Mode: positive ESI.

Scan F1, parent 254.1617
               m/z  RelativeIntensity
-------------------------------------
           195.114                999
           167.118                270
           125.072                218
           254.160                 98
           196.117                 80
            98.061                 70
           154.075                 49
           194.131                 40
Tentatively Verpacamide A, NC(N)=NCCCC1NC(=O)C2CCCN2C1=O or a related isomer (C11H19N5O2, [M+H]+). Likely class: Carboxylic acids and derivatives. tR 27 s.
Possible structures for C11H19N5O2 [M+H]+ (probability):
- Verpacamide A, NC(N)=NCCCC1NC(=O)C2CCCN2C1=O, p=68%
- not listed, p=32%
Peak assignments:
- 254.160 = C11H20N5O2+ (precursor)
- 195.114 = C10H15N2O2+
- 194.131 = C10H16N3O+
- 167.118 = C9H15N2O+
- 125.072 = C6H9N2O+
- 98.061 = C5H8NO+

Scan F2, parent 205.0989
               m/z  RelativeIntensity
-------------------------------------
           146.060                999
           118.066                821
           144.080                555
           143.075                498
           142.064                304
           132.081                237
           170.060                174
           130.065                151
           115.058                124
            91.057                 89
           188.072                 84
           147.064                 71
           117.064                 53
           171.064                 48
By mass alone: 132.081 C9H10N+, 118.066 C8H8N+. No formula scored well. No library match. tR 52 s.

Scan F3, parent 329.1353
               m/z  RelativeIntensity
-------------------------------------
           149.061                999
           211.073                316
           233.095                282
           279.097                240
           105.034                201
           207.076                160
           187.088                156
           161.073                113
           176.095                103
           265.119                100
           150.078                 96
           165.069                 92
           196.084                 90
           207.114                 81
C14H21N2O7+; most likely C14H20N2O7 as [M+H]+. No structure assigned. This scan alone may not settle the call. tR 162 s.
Possible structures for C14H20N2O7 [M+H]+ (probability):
- CC=C(NC1=C(OC)C(=NCC(=O)O)CC(O)(CO)C1)C(=O)O, p=17%
- COC1=C(NC(C(=O)O)C(C)O)C=C(CO)CC1=NCC(=O)O (in silico), p=6%
- not listed, p=77%
Peak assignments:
- 265.119 = C13H17N2O4+
- 233.095 = C12H13N2O3+
- 211.073 = C9H11N2O4+
- 207.114 = C11H15N2O2+
- 187.088 = C11H11N2O+
- 176.095 = C10H12N2O+•
- 149.061 = C9H9O2+
- 105.034 = C7H5O+

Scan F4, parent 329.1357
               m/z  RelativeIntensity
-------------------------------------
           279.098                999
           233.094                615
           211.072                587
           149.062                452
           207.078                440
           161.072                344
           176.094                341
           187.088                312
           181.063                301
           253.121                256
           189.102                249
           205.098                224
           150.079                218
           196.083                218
C14H21N2O7+; most likely C14H20N2O7 as [M+H]+. No structure assigned. tR 163 s.
Possible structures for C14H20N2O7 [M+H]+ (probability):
- CC=C(NC1=C(OC)C(=NCC(=O)O)CC(O)(CO)C1)C(=O)O, p=21%
- COC1=C(NC(C(=O)O)C(C)O)C=C(CO)CC1=NCC(=O)O (in silico), p=7%
- not listed, p=72%
Peak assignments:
- 279.098 = C13H15N2O5+
- 253.121 = C12H17N2O4+
- 233.094 = C12H13N2O3+
- 211.072 = C9H11N2O4+
- 207.078 = C10H11N2O3+
- 205.098 = C11H13N2O2+
- 196.083 = C6H14NO6+
- 187.088 = C11H11N2O+
- 181.063 = C8H9N2O3+
- 161.072 = C9H9N2O+

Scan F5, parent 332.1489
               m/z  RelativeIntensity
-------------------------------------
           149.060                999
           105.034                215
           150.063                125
[M+NH4]+ of C18H18O5; probably Diethylene glycol dibenzoate, O=C(OCCOCCOC(=O)c1ccccc1)c1ccccc1 or a near isomer. tR 187 s.
Possible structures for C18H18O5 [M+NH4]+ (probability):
- Diethylene glycol dibenzoate, O=C(OCCOCCOC(=O)c1ccccc1)c1ccccc1, p=49%
- not listed, p=51%
Peak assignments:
- 149.060 = C9H9O2+
- 105.034 = C7H5O+

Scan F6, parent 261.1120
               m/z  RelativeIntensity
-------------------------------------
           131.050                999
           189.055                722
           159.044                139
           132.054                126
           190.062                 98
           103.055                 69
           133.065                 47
Tentatively Isomeranzin, COc1ccc2ccc(=O)oc2c1CC(=O)C(C)C or a related isomer (C15H16O4, [M+H]+). tR 223 s.
Possible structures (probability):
- Meranzin, COc1ccc2ccc(=O)oc2c1CC(O)C(C)(C)O as [M+H-H2O]+, p=13%
- Isomeranzin, COc1ccc2ccc(=O)oc2c1CC(=O)C(C)C as [M+H]+, p=9%
- Meranzin, COc1ccc2ccc(=O)oc2c1CC1OC1(C)C as [M+H]+, p=8%
- not listed, p=70%
Peak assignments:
- 189.055 = C11H9O3+
- 133.065 = C9H9O+
- 131.050 = C9H7O+
- 103.055 = C8H7+

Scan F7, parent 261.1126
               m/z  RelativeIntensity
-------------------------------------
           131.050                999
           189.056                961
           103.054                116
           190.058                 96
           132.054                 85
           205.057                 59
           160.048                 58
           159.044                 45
Tentatively Isomeranzin, COc1ccc2ccc(=O)oc2c1CC(=O)C(C)C or a related isomer (C15H16O4, [M+H]+). tR 254 s.
Possible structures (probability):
- Meranzin, COc1ccc2ccc(=O)oc2c1CC(O)C(C)(C)O as [M+H-H2O]+, p=13%
- Isomeranzin, COc1ccc2ccc(=O)oc2c1CC(=O)C(C)C as [M+H]+, p=9%
- Meranzin, COc1ccc2ccc(=O)oc2c1CC1OC1(C)C as [M+H]+, p=8%
- not listed, p=70%
Peak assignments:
- 189.056 = C11H9O3+
- 131.050 = C9H7O+
- 103.054 = C8H7+

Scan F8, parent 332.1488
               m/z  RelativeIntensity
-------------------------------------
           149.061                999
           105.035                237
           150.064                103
[M+NH4]+ of C18H18O5; probably Diethylene glycol dibenzoate, O=C(OCCOCCOC(=O)c1ccccc1)c1ccccc1 or a near isomer. Likely class: Benzene and substituted derivatives. tR 260 s.
Possible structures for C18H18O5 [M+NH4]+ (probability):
- Diethylene glycol dibenzoate, O=C(OCCOCCOC(=O)c1ccccc1)c1ccccc1, p=49%
- not listed, p=51%
Peak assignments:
- 149.061 = C9H9O2+
- 105.035 = C7H5O+

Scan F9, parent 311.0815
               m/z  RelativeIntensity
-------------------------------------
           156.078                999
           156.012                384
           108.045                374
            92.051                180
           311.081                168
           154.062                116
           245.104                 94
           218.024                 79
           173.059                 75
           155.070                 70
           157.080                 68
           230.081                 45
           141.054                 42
[M+H]+ of C12H14N4O4S, probably Sulfadimethoxine, COc1cc(NS(=O)(=O)c2ccc(N)cc2)nc(OC)n1. tR 263 s.
Possible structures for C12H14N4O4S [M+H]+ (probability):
- Sulfadimethoxine, COc1cc(NS(=O)(=O)c2ccc(N)cc2)nc(OC)n1, p=79%
- sulphamoprine, COc1cc(OC)nc(NS(=O)(=O)c2ccc(N)cc2)n1, p=9%
- Sulfadoxine, COc1ncnc(NS(=O)(=O)c2ccc(N)cc2)c1OC, p=5%
- not listed, p=7%
Peak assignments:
- 311.081 = C12H15N4O4S+ (precursor)
- 245.104 = C12H13N4O2+
- 218.024 = C6H8N3O4S+ (piece *S(=O)(=O)Nc1cc(OC)nc(OC)n1)
- 156.078 = C6H10N3O2+ (piece *Nc1cc(OC)nc(OC)n1)
- 156.012 = C6H6NO2S+ (piece *S(=O)(=O)c1ccc(N)cc1)
- 154.062 = C6H8N3O2+ (piece *Nc1cc(OC)nc(OC)n1)
- 108.045 = C6H6NO+
- 92.051 = C6H6N+ (piece *c1ccc(N)cc1)

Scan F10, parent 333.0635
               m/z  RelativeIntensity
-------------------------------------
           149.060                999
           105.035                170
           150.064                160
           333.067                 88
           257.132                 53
[M+Na]+ of C12H14N4O4S, probably Sulfadimethoxine, COc1cc(NS(=O)(=O)c2ccc(N)cc2)nc(OC)n1. Likely class: Benzene and substituted derivatives. Another ion of the same compound would help confirm this. tR 263 s.
Peak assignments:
- 333.067 = C12H14N4NaO4S+ (precursor)
- 149.060 = C9H9O2+

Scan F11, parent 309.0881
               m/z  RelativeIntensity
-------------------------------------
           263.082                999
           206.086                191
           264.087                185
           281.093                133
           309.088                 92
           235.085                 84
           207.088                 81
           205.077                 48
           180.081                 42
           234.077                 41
[M+H]+ of C17H12N2O4, probably Flazin, O=C(O)c1cc2c([nH]c3ccccc32)c(-c2ccc(CO)o2)n1. tR 274 s.
Possible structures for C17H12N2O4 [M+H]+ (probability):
- Flazin, O=C(O)c1cc2c([nH]c3ccccc32)c(-c2ccc(CO)o2)n1, p=81%
- not listed, p=19%
Peak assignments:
- 309.088 = C17H13N2O4+ (precursor)
- 281.093 = C16H13N2O3+
- 263.082 = C16H11N2O2+
- 206.086 = C14H10N2+•
- 205.077 = C14H9N2+
- 180.081 = C13H10N+

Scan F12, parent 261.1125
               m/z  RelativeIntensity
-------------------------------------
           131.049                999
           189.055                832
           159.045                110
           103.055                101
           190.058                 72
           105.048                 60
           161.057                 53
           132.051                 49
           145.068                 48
Tentatively Isomeranzin, COc1ccc2ccc(=O)oc2c1CC(=O)C(C)C or a related isomer (C15H16O4, [M+H]+). tR 285 s.
Possible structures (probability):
- Meranzin, COc1ccc2ccc(=O)oc2c1CC(O)C(C)(C)O as [M+H-H2O]+, p=13%
- Isomeranzin, COc1ccc2ccc(=O)oc2c1CC(=O)C(C)C as [M+H]+, p=9%
- Meranzin, COc1ccc2ccc(=O)oc2c1CC1OC1(C)C as [M+H]+, p=8%
- not listed, p=70%
Peak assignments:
- 189.055 = C11H9O3+
- 159.045 = C10H7O2+
- 131.049 = C9H7O+
- 103.055 = C8H7+

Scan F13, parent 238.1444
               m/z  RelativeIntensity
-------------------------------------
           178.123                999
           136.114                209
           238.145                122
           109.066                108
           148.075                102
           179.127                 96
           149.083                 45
C13H20NO3+; most likely C13H19NO3 as [M+H]+. No structure assigned. tR 324 s.
Peak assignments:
- 238.145 = C13H20NO3+ (precursor)
- 178.123 = C11H16NO+
- 136.114 = C9H14N+
- 109.066 = C7H9O+

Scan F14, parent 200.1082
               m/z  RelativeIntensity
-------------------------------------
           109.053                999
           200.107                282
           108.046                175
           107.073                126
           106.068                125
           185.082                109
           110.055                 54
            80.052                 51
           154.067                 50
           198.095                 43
C13H14NO+; most likely C13H13NO as [M+H]+. No structure assigned. This scan alone may not settle the call. tR 335 s.
Peak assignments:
- 200.107 = C13H14NO+ (precursor)
- 109.053 = C6H7NO+•
- 108.046 = C6H6NO+
- 107.073 = C7H9N+•

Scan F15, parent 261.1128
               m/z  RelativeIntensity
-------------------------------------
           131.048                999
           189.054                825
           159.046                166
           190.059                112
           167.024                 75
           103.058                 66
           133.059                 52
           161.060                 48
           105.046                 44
Tentative composition C15H17O4+. Another ion of the same compound would help confirm this. tR 349 s.

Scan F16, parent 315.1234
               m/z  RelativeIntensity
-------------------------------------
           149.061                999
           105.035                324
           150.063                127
[M+H]+ of C18H18O5; probably Diethylene glycol dibenzoate, O=C(OCCOCCOC(=O)c1ccccc1)c1ccccc1 or a near isomer. tR 393 s.
Possible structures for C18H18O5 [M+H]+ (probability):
- Diethylene glycol dibenzoate, O=C(OCCOCCOC(=O)c1ccccc1)c1ccccc1, p=42%
- not listed, p=58%
Peak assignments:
- 149.061 = C9H9O2+
- 105.035 = C7H5O+

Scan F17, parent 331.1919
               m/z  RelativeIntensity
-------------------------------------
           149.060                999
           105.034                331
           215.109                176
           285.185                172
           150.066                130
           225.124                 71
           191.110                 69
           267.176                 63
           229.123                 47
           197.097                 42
[M+H]+ of C20H26O4; best candidate, uncertain: Carnosol, CC(C)c1cc2c(c(O)c1O)C13CCCC(C)(C)C1CC2OC3=O. tR 397 s.
Possible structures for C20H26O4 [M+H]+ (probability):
- Carnosol, CC(C)c1cc2c(c(O)c1O)C13CCCC(C)(C)C1CC2OC3=O, p=58%
- CC(C)c1cc(O)c2c(c1O)C1CC3C(C)(C)CCCC23C(=O)O1, p=13%
- CC(C)C1=CC(=O)C2=C(CCC3C(C)(C(=O)O)CCCC23C)C1=O, p=6%
- CC(C)c1c(O)cc2c(c1O)C1CC3C(C)(C)CCCC23C(=O)O1, p=5%
- not listed, p=18%
Peak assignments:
- 285.185 = C19H25O2+
- 267.176 = C19H23O+
- 229.123 = C15H17O2+
- 215.109 = C14H15O2+
- 197.097 = C14H13O+
- 149.060 = C9H9O2+
- 105.034 = C7H5O+

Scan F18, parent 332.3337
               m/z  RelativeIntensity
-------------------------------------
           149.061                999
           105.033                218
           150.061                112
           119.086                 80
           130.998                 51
Tentative composition C23H42N+. This scan alone may not settle the call. Much of the strong signal is not assigned to this ion. tR 443 s.

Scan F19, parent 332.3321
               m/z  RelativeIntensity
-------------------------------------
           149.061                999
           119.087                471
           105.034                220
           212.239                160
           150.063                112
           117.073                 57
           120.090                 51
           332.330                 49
Composition C23H42N+; not identified further. This scan alone may not settle the call. Much of the strong signal is not assigned to this ion. tR 449 s.

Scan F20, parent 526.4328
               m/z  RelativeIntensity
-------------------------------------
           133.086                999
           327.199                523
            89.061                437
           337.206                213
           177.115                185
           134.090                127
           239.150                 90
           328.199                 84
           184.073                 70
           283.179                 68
C27H60NO8+; most likely C27H56O8 as [M+NH4]+. No structure assigned. tR 489 s.

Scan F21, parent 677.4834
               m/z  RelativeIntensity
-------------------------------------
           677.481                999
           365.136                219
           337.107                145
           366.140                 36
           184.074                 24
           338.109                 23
Tentative composition C34H70NaO11+. Another ion of the same compound would help confirm this. tR 506 s.

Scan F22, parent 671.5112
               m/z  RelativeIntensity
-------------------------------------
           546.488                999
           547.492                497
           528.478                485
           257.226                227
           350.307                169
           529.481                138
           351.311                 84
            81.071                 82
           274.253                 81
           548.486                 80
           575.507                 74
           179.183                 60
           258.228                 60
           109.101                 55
Tentative composition C38H71O9+. Another ion of the same compound would help confirm this. tR 578 s.
Peak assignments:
- 575.507 = C37H67O4+
- 109.101 = C8H13+

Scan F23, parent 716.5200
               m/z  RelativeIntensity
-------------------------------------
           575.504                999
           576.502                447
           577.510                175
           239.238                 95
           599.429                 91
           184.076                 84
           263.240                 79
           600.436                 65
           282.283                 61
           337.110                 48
Composition C39H75NO8P+; not identified further. tR 579 s.

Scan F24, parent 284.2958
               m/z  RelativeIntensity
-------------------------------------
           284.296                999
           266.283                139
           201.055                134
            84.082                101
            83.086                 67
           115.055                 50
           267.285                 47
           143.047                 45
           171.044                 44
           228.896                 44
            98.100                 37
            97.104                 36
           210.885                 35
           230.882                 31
Composition C18H38NO+; not identified further. This scan alone may not settle the call. tR 588 s.

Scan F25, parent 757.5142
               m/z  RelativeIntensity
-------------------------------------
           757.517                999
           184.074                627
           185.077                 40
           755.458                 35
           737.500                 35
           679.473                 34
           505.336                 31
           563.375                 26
Tentative formulas, best first: C40H74N2O9P+ (80% of fragment height). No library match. tR 594 s.

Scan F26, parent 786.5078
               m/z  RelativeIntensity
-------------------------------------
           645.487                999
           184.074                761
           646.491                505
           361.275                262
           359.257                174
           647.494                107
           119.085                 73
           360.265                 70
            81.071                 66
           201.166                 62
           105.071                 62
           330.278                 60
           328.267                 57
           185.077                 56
Composition C45H73NO8P+; not identified further. Likely class: Glycerophospholipids. tR 595 s.
Peak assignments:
- 361.275 = C23H37O3+
- 328.267 = C22H34NO+
- 201.166 = C15H21+
- 184.074 = C5H15NO4P+
- 105.071 = C8H9+
- 81.071 = C6H9+

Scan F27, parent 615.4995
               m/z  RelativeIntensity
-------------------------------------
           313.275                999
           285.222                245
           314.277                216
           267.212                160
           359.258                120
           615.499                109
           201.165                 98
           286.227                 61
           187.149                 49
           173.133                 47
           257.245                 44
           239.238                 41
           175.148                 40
Tentative composition C39H67O5+. tR 608 s.
Peak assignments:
- 615.499 = C39H67O5+ (precursor)
- 313.275 = C19H37O3+
- 285.222 = C20H29O+
- 267.212 = C20H27+
- 239.238 = C16H31O+
- 201.165 = C15H21+
- 187.149 = C14H19+
- 173.133 = C13H17+

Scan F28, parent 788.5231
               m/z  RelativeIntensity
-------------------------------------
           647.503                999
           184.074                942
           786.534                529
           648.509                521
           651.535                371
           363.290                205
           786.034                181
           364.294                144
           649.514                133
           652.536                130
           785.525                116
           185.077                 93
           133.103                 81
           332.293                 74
Composition C45H75NO8P+; not identified further. tR 613 s.
Peak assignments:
- 651.535 = C43H71O4+
- 363.290 = C23H39O3+
- 184.074 = C5H15NO4P+
- 133.103 = C10H13+

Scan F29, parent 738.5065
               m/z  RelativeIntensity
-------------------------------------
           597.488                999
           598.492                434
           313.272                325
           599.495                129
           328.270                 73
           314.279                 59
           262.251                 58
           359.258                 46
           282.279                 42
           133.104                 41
Tentative composition C39H74NNaO8P+. Another ion of the same compound would help confirm this. tR 633 s.
Peak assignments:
- 597.488 = C37H66NaO4+
- 359.258 = C21H36NaO3+
- 262.251 = C16H33NNa+

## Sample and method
Source given for the study: food metagenome
Acquired on: maXis
Extract: ethanol-water (19:1)
Method: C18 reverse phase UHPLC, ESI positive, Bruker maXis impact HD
Setting: solid material, frozen
Material: Seaweed_cooked_NS_as_to_fat_added_in_cooking
Food category: food_source_NOS
Project: GFOP - Food - Beverage - Data set 1
